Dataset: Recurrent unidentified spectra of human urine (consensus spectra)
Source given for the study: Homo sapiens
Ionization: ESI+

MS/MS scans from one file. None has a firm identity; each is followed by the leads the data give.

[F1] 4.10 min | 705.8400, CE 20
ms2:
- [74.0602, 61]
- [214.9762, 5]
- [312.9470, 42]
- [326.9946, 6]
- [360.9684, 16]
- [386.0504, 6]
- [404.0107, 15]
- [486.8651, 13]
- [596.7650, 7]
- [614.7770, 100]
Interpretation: Precursor loses C3H9NO2 to 614.7770. Small ions: 74.0602 C3H8NO+.

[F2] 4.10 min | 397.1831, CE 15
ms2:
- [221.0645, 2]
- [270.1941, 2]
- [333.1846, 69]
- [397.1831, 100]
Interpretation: Ion formula probably C16H33N2O5S2+. This scan alone may not settle the call.
Fragment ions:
333.1846 = C15H29N2O4S+ loss of CH4OS
397.1831 = C16H33N2O5S2+ (precursor)

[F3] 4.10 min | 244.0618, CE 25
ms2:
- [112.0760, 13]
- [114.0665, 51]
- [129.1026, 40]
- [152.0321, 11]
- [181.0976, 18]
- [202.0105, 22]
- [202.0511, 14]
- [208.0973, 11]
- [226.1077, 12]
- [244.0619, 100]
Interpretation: Ion formula C8H15NNaO4S+; adduct and structure open.

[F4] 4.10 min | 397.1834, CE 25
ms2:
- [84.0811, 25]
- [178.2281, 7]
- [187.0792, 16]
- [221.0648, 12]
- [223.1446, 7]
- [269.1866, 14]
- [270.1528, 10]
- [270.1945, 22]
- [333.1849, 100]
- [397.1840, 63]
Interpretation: Ion formula probably C16H33N2O5S2+.
Fragment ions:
84.0811 = C5H10N+
187.0792 = C9H15O2S+
269.1866 = C14H25N2O3+ loss of C2H8O2S2
270.1528 = C14H24NO2S+ loss of C2H9NO3S
333.1849 = C15H29N2O4S+ loss of CH4OS
397.1840 = C16H33N2O5S2+ (precursor)

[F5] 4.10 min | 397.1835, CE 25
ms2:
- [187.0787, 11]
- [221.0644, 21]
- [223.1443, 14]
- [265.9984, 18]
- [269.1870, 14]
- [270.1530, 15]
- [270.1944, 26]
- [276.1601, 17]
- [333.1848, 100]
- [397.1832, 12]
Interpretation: Ion formula probably C16H33N2O5S2+.
Fragment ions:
187.0787 = C9H15O2S+
269.1870 = C14H25N2O3+ loss of C2H8O2S2
270.1530 = C14H24NO2S+ loss of C2H9NO3S
333.1848 = C15H29N2O4S+ loss of CH4OS
397.1832 = C16H33N2O5S2+ (precursor)

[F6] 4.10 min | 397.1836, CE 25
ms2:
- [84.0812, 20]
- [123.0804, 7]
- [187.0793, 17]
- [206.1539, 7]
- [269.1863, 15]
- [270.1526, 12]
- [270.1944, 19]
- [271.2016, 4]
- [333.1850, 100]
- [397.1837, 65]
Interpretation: Ion formula probably C16H33N2O5S2+.
Fragment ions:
84.0812 = C5H10N+
123.0804 = C8H11O+
187.0793 = C9H15O2S+
206.1539 = C13H20NO+ loss of C3H13NO4S2
269.1863 = C14H25N2O3+ loss of C2H8O2S2
270.1526 = C14H24NO2S+ loss of C2H9NO3S
271.2016 = C14H27N2O3+ loss of C2H6O2S2
333.1850 = C15H29N2O4S+ loss of CH4OS
397.1837 = C16H33N2O5S2+ (precursor)

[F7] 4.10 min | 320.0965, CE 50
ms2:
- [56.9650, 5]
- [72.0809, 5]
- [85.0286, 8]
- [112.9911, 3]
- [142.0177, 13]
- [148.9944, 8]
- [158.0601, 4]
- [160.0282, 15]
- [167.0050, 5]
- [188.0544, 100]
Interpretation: Precursor loses C5H8O4 to 188.0544. Small ions: 85.0286 C4H5O2+.

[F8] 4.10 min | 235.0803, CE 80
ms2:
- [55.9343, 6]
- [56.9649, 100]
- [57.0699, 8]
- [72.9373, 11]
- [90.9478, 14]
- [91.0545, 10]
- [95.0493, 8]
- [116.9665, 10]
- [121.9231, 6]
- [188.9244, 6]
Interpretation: Small ions: 95.0493 C6H7O+, 91.0545 C7H7+, 57.0699 C4H9+.

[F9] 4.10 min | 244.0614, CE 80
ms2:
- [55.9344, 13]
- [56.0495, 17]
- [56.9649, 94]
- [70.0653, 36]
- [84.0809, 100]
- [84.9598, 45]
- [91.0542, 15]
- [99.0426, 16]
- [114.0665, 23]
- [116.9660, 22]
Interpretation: Ion formula probably C8H15NNaO4S+. This scan alone may not settle the call.
Candidates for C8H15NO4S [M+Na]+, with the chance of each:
N-Acetyl-S-(2-hydroxypropyl)-cysteine, CC(=O)NC(CSCC(C)O)C(=O)O: 0.17
N-Acetyl-S- (3-hydroxypropyl)-cysteine, CC(=O)NC(CSCCCO)C(=O)O: 0.05
something else: 0.78
Fragment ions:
56.0495 = C3H6N+ loss of C5H9NaO4S
70.0653 = C4H8N+ loss of C4H7NaO4S
84.0809 = C5H10N+ loss of C3H5NaO4S
91.0542 = C7H7+ loss of CH8NNaO4S
99.0426 = C3H8NaO2+ loss of C5H7NO2S

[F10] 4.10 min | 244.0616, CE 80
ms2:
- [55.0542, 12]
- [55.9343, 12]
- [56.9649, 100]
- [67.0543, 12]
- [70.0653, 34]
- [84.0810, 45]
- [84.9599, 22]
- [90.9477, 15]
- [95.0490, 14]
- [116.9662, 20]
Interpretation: Ion formula probably C8H15NNaO4S+. This scan alone may not settle the call.
Candidates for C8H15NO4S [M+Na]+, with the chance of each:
N-Acetyl-S-(2-hydroxypropyl)-cysteine, CC(=O)NC(CSCC(C)O)C(=O)O: 0.17
N-Acetyl-S- (3-hydroxypropyl)-cysteine, CC(=O)NC(CSCCCO)C(=O)O: 0.05
something else: 0.78
Fragment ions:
55.0542 = C4H7+ loss of C4H8NNaO4S
67.0543 = C5H7+ loss of C3H8NNaO4S
70.0653 = C4H8N+ loss of C4H7NaO4S
84.0810 = C5H10N+ loss of C3H5NaO4S
95.0490 = C6H7O+ loss of C2H8NNaO3S

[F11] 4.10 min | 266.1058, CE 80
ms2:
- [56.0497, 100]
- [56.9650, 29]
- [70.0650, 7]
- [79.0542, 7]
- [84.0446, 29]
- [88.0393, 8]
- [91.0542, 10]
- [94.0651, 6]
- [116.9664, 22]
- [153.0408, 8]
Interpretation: Small ions: 94.0651 C6H8N+, 91.0542 C7H7+, 88.0393 C3H6NO2+, 84.0446 C4H6NO+, 79.0542 C6H7+, 70.0650 C4H8N+, 56.0497 C3H6N+. Commonly read as 84.0446 (glutamate or glutamine fragment), though other structures fit. Ranked ion formulas (unconfirmed): C13H17ClN3O+, score 0.29; C10H20NO5S+, score 0.09.

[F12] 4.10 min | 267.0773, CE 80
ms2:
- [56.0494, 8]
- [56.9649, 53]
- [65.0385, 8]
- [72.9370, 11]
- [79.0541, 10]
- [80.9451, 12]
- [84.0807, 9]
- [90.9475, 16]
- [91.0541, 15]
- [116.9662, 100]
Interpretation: Ion formula probably C10H16N2NaO3S+. This scan alone may not settle the call. Much of the strong signal is not assigned to this ion.

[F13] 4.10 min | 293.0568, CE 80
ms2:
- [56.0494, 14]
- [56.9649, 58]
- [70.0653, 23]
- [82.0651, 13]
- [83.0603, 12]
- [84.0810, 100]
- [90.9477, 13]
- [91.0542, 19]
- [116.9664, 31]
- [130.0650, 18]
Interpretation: Small ions: 91.0542 C7H7+, 84.0810 C5H10N+, 83.0603 C4H7N2+, 82.0651 C5H8N+, 70.0653 C4H8N+, 56.0494 C3H6N+. Commonly read as 91.0542 (benzyl or tropylium), 84.0810 (lysine or pipecolate immonium), 70.0653 (proline immonium), though other structures fit.

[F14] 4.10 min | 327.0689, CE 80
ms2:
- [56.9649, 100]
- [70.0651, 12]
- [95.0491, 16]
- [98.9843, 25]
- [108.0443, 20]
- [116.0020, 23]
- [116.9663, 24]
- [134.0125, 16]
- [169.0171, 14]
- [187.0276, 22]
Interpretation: Small ions: 108.0443 C6H6NO+, 95.0491 C6H7O+, 70.0651 C4H8N+.

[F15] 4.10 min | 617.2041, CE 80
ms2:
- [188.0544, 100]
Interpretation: Not annotated.

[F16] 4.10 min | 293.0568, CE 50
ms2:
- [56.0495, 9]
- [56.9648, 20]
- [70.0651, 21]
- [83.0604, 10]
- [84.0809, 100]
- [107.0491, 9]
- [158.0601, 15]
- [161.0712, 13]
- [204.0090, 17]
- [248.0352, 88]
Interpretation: Precursor loses CH3NO to 248.0352. Small ions: 107.0491 C7H7O+, 84.0809 C5H10N+, 83.0604 C4H7N2+, 70.0651 C4H8N+, 56.0495 C3H6N+. Commonly read as 84.0809 (lysine or pipecolate immonium), 70.0651 (proline immonium), though other structures fit. Ranked ion formulas (unconfirmed): C11H12F3N2O2S+, score 0.09.

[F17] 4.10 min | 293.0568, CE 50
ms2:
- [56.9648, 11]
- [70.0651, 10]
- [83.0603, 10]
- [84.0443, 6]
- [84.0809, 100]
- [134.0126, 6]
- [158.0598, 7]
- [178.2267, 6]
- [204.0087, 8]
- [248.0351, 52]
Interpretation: Precursor loses CH3NO to 248.0351. Small ions: 84.0809 C5H10N+, 84.0443 C4H6NO+, 83.0603 C4H7N2+, 70.0651 C4H8N+. Commonly read as 84.0809 (lysine or pipecolate immonium), though other structures fit. Ranked ion formulas (unconfirmed): C11H12F3N2O2S+, score 0.08.

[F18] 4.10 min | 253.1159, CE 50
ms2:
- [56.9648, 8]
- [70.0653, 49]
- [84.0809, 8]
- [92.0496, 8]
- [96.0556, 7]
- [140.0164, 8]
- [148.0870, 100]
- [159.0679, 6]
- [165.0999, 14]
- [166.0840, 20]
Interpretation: [M+Na]+ of C10H18N2O4; best candidate, uncertain: N,N'-Diacetyl-lysine, CC(=O)NCCCCC(NC(C)=O)C(=O)O. Likely class: Carboxylic acids and derivatives. This scan alone may not settle the call.
Candidates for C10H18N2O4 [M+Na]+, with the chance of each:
N,N'-Diacetyl-lysine, CC(=O)NCCCCC(NC(C)=O)C(=O)O: 0.50
something else: 0.50
Fragment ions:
70.0653 = C4H8N+ loss of C6H10NNaO4
84.0809 = C5H10N+ loss of C5H8NNaO4
92.0496 = C6H6N+ loss of C4H12NNaO4
165.0999 = C7H14N2NaO+ loss of C3H4O3
166.0840 = C7H13NNaO2+ loss of C3H5NO2

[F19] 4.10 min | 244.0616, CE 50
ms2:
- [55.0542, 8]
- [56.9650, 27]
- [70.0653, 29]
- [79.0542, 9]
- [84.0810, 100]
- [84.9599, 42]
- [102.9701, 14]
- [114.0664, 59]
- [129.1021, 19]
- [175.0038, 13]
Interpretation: Ion formula probably C8H15NNaO4S+. This scan alone may not settle the call.
Candidates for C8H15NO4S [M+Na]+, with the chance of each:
N-Acetyl-S-(2-hydroxypropyl)-cysteine, CC(=O)NC(CSCC(C)O)C(=O)O: 0.17
N-Acetyl-S- (3-hydroxypropyl)-cysteine, CC(=O)NC(CSCCCO)C(=O)O: 0.05
something else: 0.78
Fragment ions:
55.0542 = C4H7+ loss of C4H8NNaO4S
70.0653 = C4H8N+ loss of C4H7NaO4S
79.0542 = C6H7+ loss of C2H8NNaO4S
84.0810 = C5H10N+ loss of C3H5NaO4S
175.0038 = C4H8NaO4S+ loss of C4H7N

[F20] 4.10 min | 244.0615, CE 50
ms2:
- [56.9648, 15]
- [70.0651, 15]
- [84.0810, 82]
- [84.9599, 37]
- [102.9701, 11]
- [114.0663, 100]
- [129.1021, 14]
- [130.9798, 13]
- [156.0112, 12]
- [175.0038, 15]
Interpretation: Ion formula probably C8H15NNaO4S+. This scan alone may not settle the call.
Candidates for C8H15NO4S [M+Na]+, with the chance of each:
N-Acetyl-S-(2-hydroxypropyl)-cysteine, CC(=O)NC(CSCC(C)O)C(=O)O: 0.17
N-Acetyl-S- (3-hydroxypropyl)-cysteine, CC(=O)NC(CSCCCO)C(=O)O: 0.05
something else: 0.78
Fragment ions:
70.0651 = C4H8N+ loss of C4H7NaO4S
84.0810 = C5H10N+ loss of C3H5NaO4S
130.9798 = C4H3O3S+ loss of C4H12NNaO
156.0112 = C6H6NO2S+ loss of C2H9NaO2
175.0038 = C4H8NaO4S+ loss of C4H7N

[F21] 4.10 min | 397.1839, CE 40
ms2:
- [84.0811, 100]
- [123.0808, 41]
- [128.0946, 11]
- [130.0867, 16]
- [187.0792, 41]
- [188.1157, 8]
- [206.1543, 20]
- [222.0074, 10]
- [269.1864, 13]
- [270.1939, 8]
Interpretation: Ion formula probably C16H33N2O5S2+. This scan alone may not settle the call.
Fragment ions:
84.0811 = C5H10N+
123.0808 = C8H11O+
130.0867 = C6H12NO2+
187.0792 = C9H15O2S+
206.1543 = C13H20NO+ loss of C3H13NO4S2
269.1864 = C14H25N2O3+ loss of C2H8O2S2

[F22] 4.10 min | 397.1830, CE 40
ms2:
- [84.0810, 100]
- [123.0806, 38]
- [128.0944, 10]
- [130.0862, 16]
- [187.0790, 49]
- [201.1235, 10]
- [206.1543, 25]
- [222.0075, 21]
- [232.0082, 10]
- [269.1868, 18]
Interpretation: Ion formula probably C16H33N2O5S2+. This scan alone may not settle the call.
Fragment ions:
84.0810 = C5H10N+
123.0806 = C8H11O+
130.0862 = C6H12NO2+
187.0790 = C9H15O2S+
201.1235 = C9H17N2O3+ loss of C7H16O2S2
206.1543 = C13H20NO+ loss of C3H13NO4S2
269.1868 = C14H25N2O3+ loss of C2H8O2S2

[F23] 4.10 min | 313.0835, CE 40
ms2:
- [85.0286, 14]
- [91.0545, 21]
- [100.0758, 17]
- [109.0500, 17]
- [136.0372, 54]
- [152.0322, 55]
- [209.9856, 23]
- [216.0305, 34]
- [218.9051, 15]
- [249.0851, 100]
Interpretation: Ion C11H18N2NaO5S+, likely [M+Na]+ of C11H18N2O5S; structure open. Likely class: Carboxylic acids and derivatives.
Fragment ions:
85.0286 = C4H5O2+
91.0545 = C7H7+
100.0758 = C5H10NO+
109.0500 = C3H9O4+
136.0372 = C5H7NNaO2+ loss of C6H11NO3S
152.0322 = C5H7NNaO3+ loss of C6H11NO2S
216.0305 = C6H11NNaO4S+ loss of C5H7NO
249.0851 = C10H14N2NaO4+ loss of CH4OS

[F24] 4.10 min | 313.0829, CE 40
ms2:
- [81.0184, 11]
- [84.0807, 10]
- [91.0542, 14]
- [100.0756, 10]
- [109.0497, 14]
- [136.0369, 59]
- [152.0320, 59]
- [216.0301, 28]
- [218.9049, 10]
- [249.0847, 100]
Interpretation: Ion C11H18N2NaO5S+, likely [M+Na]+ of C11H18N2O5S; structure open.
Fragment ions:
81.0184 = CH5O4+
84.0807 = C5H10N+
91.0542 = C7H7+
100.0756 = C5H10NO+
109.0497 = C3H9O4+
136.0369 = C5H7NNaO2+ loss of C6H11NO3S
152.0320 = C5H7NNaO3+ loss of C6H11NO2S
216.0301 = C6H11NNaO4S+ loss of C5H7NO
249.0847 = C10H14N2NaO4+ loss of CH4OS

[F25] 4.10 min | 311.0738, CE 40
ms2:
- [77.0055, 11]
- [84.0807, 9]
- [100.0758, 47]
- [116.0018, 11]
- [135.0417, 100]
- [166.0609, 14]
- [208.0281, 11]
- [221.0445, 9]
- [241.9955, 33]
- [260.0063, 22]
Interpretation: Ion formula C12H16NaO8+; adduct and structure open. This scan alone may not settle the call. Much of the strong signal is not assigned to this ion.

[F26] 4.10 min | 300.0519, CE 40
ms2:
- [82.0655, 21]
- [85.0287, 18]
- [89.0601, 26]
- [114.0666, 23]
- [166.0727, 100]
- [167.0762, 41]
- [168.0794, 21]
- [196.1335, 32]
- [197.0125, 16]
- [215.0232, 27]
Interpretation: Ion formula probably C10H15NNaO6S+. This ion alone may not settle the call.

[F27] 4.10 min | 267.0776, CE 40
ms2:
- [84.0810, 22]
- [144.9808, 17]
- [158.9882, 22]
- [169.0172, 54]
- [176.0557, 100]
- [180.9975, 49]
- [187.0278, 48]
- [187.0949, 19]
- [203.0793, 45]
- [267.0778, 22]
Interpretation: Ion formula probably C10H16N2NaO3S+.
Fragment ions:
84.0810 = C5H10N+ loss of C5H6NNaO3S
176.0557 = C7H9N2NaO2+•
203.0793 = C9H12N2NaO2+ loss of CH4OS
267.0778 = C10H16N2NaO3S+ (precursor)

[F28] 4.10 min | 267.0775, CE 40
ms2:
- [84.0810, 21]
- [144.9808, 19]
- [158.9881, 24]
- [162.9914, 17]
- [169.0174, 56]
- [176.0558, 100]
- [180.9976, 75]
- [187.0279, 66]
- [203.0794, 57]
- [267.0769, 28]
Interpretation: Ion formula probably C10H16N2NaO3S+.
Fragment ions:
84.0810 = C5H10N+ loss of C5H6NNaO3S
176.0558 = C7H9N2NaO2+•
203.0794 = C9H12N2NaO2+ loss of CH4OS
267.0769 = C10H16N2NaO3S+ (precursor)

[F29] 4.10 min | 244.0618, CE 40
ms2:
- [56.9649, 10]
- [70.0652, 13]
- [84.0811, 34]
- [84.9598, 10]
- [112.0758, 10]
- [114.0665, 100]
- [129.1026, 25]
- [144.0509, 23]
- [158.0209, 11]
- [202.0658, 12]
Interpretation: Ion formula probably C8H15NNaO4S+. This scan alone may not settle the call.

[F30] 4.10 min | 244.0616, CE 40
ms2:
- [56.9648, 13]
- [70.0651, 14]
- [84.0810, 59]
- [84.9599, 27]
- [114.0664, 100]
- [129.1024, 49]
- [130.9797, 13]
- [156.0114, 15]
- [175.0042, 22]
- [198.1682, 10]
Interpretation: Ion formula probably C8H15NNaO4S+. This scan alone may not settle the call.

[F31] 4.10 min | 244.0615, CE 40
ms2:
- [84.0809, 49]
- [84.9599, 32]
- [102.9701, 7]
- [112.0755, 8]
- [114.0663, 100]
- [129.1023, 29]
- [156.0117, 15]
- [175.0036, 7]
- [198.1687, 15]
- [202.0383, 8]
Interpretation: Ion formula probably C8H15NNaO4S+. This scan alone may not settle the call.

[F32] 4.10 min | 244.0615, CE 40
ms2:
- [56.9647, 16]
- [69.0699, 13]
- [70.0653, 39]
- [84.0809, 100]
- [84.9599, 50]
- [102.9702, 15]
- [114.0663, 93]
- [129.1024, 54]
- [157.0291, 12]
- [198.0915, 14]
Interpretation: Ion formula probably C8H15NNaO4S+. This scan alone may not settle the call.
Candidates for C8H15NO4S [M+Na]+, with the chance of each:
N-Acetyl-S-(2-hydroxypropyl)-cysteine, CC(=O)NC(CSCC(C)O)C(=O)O: 0.17
N-Acetyl-S- (3-hydroxypropyl)-cysteine, CC(=O)NC(CSCCCO)C(=O)O: 0.05
something else: 0.78
Fragment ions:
69.0699 = C5H9+ loss of C3H6NNaO4S
70.0653 = C4H8N+ loss of C4H7NaO4S
84.0809 = C5H10N+ loss of C3H5NaO4S
157.0291 = C5H10NaO2S+ loss of C3H5NO2

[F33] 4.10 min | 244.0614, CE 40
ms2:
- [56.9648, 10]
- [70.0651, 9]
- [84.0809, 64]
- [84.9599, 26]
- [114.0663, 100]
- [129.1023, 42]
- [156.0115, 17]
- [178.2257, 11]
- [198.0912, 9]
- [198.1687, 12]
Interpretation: Ion formula probably C8H15NNaO4S+. This scan alone may not settle the call.

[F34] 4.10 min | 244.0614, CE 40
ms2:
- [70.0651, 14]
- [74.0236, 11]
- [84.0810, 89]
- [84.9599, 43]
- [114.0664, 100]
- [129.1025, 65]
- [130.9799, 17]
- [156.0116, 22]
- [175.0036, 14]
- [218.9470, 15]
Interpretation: Ion formula probably C8H15NNaO4S+. This scan alone may not settle the call.
